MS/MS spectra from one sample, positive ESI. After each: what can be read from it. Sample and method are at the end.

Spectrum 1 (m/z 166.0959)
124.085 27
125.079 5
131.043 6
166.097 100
Best ion formula, uncertain: C8H12N3O+. A better scan would help confirm this. tR 480 s.

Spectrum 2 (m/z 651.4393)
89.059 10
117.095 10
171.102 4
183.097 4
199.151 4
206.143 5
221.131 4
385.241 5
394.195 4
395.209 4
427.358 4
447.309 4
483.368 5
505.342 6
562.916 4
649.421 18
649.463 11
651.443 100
Best ion formula, uncertain: C35H64NaO9+. This ion alone may not settle the call. tR 480 s.

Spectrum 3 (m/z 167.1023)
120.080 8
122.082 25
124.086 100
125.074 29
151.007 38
Best ion formula, uncertain: C6H17NO2P+. The selected precursor is its M+1 isotope peak. tR 479 s.

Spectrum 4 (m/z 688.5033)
125.094 10
154.093 9
171.099 18
189.113 29 C9H17O4+
227.130 100 C15H17NO+•
228.128 10
397.224 62
398.227 18
413.212 8
415.234 82 C21H35O8+
416.240 20 C21H36O8+•
483.368 58 C28H51O6+
484.371 34
653.469 43
654.466 25 C37H66O9+•
671.472 18 C37H67O10+ (NH3 lost)
686.469 9
688.503 24 precursor
Best ion formula, uncertain: C37H70NO10+. A better scan would help confirm this. Confidence 0.83. tR 484 s.

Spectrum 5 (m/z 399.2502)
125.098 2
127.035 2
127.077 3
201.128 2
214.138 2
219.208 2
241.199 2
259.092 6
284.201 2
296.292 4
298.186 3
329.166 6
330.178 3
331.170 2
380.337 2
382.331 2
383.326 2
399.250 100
Best ion formula, uncertain: C23H36NaO4+. tR 483 s.

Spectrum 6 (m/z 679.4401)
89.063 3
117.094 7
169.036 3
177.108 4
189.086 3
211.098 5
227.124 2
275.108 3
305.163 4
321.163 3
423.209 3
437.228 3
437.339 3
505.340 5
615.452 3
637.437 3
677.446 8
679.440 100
Ion formula C36H64NaO10+; adduct and structure open. A better scan would help confirm this. tR 478 s.

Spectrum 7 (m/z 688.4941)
189.114 23 C12H15NO+•
227.129 99 C12H19O4+
228.131 18
245.138 23 C12H21O5+
267.176 11 C19H23O+
373.218 11 C26H29O2+
397.228 64
398.225 24
415.234 100 C21H35O8+
416.236 19
435.199 12
481.352 14 C28H49O6+
483.365 77 C28H51O6+
484.362 32 C27H50NO6+
503.332 13
653.462 34 C37H65O9+ (H2O + NH3 lost)
671.464 15
688.499 28 precursor
Best ion formula, uncertain: C37H70NO10+. A better scan would help confirm this. Confidence 0.68. tR 483 s.

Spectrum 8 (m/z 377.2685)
142.167 3
148.119 6
149.023 100 C8H5O3+
167.034 31 C8H7O4+
169.038 10
219.106 13
220.105 2
221.227 10 C16H29+
223.075 6
237.124 14
252.075 5
254.140 5
Ion formula C23H37O4+; adduct and structure open. A better scan would help confirm this. Confidence 0.94. tR 483 s.
Possible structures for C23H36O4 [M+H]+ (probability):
  2-O-decyl 1-O-pentyl benzene-1,2-dicarboxylate, CCCCCCCCCCOC(=O)c1ccccc1C(=O)OCCCCC: 6%
  2-pentadecan-2-yloxycarbonylbenzoic acid, CCCCCCCCCCCCCC(C)OC(=O)c1ccccc1C(=O)O: 6%
  2-(2-methyltetradecan-4-yloxycarbonyl)benzoic acid, CCCCCCCCCCC(CC(C)C)OC(=O)c1ccccc1C(=O)O: 5%
  1-O-hexyl 2-O-nonyl benzene-1,2-dicarboxylate, CCCCCCCCCOC(=O)c1ccccc1C(=O)OCCCCCC: 3%
  2-(2-methyltetradecan-5-yloxycarbonyl)benzoic acid, CCCCCCCCCC(CCC(C)C)OC(=O)c1ccccc1C(=O)O: 3%
  not listed: 77%

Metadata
Sample origin: Homo sapiens
Instrument: maXis
Preparation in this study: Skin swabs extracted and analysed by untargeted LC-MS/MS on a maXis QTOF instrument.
Clinical group: psoriasis
Material: skin swab
Data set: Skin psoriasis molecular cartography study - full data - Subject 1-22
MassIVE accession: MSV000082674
